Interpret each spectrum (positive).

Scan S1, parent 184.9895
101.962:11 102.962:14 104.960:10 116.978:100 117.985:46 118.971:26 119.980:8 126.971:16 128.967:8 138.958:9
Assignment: Likely inorganic or metal-containing ion. Eluted at 6.2 min.

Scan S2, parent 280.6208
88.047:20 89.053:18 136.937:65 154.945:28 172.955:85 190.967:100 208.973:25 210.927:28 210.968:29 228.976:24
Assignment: Likely inorganic or metal-containing ion. A better scan would help confirm this. Eluted at 6.2 min.

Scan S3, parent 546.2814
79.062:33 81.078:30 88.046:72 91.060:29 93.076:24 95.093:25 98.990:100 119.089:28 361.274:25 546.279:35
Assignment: Tentative composition C26H45NO9P+. A better scan would help confirm this. Eluted at 6.2 min.

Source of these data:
Source: Mus musculus
Acquired on: impact
Preparation in this study: Tissue homogenized in 50% methanol (aqueous) then 3:1 dichloromethane:methanol (organic); UHPLC C8 column, water/acetonitrile with 0.1% formic acid; Bruker Maxis Impact HD QTOF, positive mode, data-dependent MS/MS.
Treatment: Leishmania major infection
Time: 8 weeks post-infection
Material: ear tissue, lesion site or matched center
Extract: aqueous (50% methanol)
Project: Leishmania major ear infection Apr 2017
